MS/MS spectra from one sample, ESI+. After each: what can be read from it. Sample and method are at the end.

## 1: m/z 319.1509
[70.068:0.15]; [72.084:0.11]; [84.044:0.12] "C4H6NO+"; [84.082:0.22]; [86.097:0.46] "C5H12N+"; [110.071:0.23] "C5H8N3+"; [120.080:0.35] "C8H10N+"; [129.103:0.32] "C6H13N2O+"; [130.066:0.15] "C9H8N+"; [130.085:0.20]; [132.047:0.10]; [136.073:0.12]; [173.128:0.45]; [188.071:0.11] "C11H10NO2+"; [231.076:0.24] "C12H11N2O3+ (loss of C2H8N4)"; [259.119:0.27] "C13H15N4O2+ (loss of CH4N2O)"; [260.120:0.11]; [277.130:1.00] "C13H17N4O3+ (loss of CH2N2)"; [278.133:0.14]; [284.116:0.18]; [302.126:0.33] "C14H16N5O3+ (loss of NH3)"; [319.153:0.16] "C14H19N6O3+ (precursor)"
Interpretation: Best ion formula, uncertain: C14H19N6O3+. This scan alone may not settle the call. Estimated probability 0.75. Retention time: 3.1 min.

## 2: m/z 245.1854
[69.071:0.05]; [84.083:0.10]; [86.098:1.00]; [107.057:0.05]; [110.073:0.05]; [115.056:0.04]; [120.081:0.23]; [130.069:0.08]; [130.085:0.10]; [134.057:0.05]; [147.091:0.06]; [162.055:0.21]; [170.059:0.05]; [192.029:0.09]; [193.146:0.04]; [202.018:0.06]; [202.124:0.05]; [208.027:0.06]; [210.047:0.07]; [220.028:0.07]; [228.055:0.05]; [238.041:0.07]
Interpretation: Ion C12H25N2O3+, likely [M+H]+ of C12H24N2O3; structure open. Retention time: 3.1 min.

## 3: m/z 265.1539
[84.081:0.05] "C5H10N+"; [86.097:0.10] "C5H12N+"; [103.055:0.09]; [110.072:0.05]; [116.071:0.09] "C5H10NO2+"; [117.036:0.07]; [120.081:1.00] "C8H10N+"; [121.084:0.06]; [130.064:0.06]; [134.096:0.08] "C9H12N+"; [145.030:0.17]; [177.056:0.22]; [192.032:0.07]; [198.049:0.09]; [210.046:0.06]; [220.028:0.05]; [221.054:0.05]; [221.131:0.10]; [224.048:0.05]; [228.060:0.07]; [238.038:0.05]; [254.032:0.06]
Interpretation: Ion C14H21N2O3+, likely [M+H]+ of C14H20N2O3; structure open. Class: Carboxylic acids and derivatives. Estimated probability 0.81. Retention time: 3.1 min.

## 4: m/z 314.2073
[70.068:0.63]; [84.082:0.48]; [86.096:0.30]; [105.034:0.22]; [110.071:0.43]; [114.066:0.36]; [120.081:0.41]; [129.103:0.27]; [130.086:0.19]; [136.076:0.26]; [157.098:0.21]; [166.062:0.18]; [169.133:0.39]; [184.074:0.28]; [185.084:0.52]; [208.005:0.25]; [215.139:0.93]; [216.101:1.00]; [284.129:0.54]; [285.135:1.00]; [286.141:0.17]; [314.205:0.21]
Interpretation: Composition C15H28N3O4+; not identified further. Retention time: 3.0 min.

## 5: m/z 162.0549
[77.039:0.04]; [79.056:0.06]; [89.040:0.46]; [90.040:0.04]; [91.056:0.08]; [92.051:0.04]; [105.047:0.04]; [106.064:0.05]; [107.051:0.13]; [116.050:1.00] "C8H6N+ (loss of CH2O2)"; [117.055:0.21]; [119.018:0.06]; [128.025:0.08]; [129.045:0.03]; [133.052:0.07]; [134.060:0.28] "C8H8NO+ (loss of CO)"; [144.045:0.77] "C9H6NO+ (loss of H2O)"; [145.048:0.11]; [146.060:0.09]; [148.003:0.04]; [148.040:0.05] "C8H6NO2+ (loss of CH2)"; [162.055:0.43] "C9H8NO2+ (precursor)"
Interpretation: Ion C9H8NO2+, likely [M+H]+ of C9H7NO2; structure open. This scan alone may not settle the call. Estimated probability 0.93. Retention time: 3.0 min.
Structure candidates for C9H7NO2 [M+H]+, most likely first: 0.19 2,4-Quinolinediol, Oc1cc(O)c2ccccc2n1; 0.05 2,8-Quinolinediol, O=c1ccc2cccc(O)c2[nH]1; 0.04 quinoline-2,6-diol, Oc1ccc2nc(O)ccc2c1; 0.03 7-hydroxy-1H-quinolin-2-one, O=c1ccc2ccc(O)cc2[nH]1; 0.69 not listed

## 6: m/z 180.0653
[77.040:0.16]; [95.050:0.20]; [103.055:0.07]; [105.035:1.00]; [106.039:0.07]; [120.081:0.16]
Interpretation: Likely Hippuric acid, O=C(O)CNC(=O)c1ccccc1 (C9H9NO3, [M+H]+). Much of the strong signal is not assigned to this ion. Retention time: 3.0 min.

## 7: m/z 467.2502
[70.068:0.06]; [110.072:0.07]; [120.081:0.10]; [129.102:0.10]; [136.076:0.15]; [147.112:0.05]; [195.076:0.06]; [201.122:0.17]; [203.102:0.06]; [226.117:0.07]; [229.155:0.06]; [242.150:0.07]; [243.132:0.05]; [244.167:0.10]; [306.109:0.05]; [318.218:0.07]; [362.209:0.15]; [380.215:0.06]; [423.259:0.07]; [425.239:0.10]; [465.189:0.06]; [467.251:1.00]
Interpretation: Fragments with one fitting formula: 136.076 C8H10NO+, 129.102 C6H13N2O+, 120.081 C8H10N+. Retention time: 3.1 min.

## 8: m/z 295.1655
[83.051:0.03]; [84.047:0.02]; [84.082:0.05]; [86.098:0.03]; [95.061:0.06] "C5H7N2+"; [101.060:0.05] "C5H9O2+"; [110.070:0.03]; [120.081:0.05] "C8H10N+"; [121.077:0.04] "C7H9N2+"; [129.101:0.04]; [130.088:0.02]; [133.077:0.16] "C8H9N2+"; [134.078:0.02]; [136.073:0.02]; [149.105:0.02]; [177.102:0.08] "C10H13N2O+"; [195.113:0.84] "C10H15N2O2+"; [196.116:0.09]; [252.043:0.03]; [295.165:1.00] "C15H23N2O4+ (precursor)"
Interpretation: Best ion formula, uncertain: C15H23N2O4+. Estimated probability 0.61. Retention time: 3.1 min.

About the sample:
Source: Mus musculus
Mass spectrometer: maXis
Preparation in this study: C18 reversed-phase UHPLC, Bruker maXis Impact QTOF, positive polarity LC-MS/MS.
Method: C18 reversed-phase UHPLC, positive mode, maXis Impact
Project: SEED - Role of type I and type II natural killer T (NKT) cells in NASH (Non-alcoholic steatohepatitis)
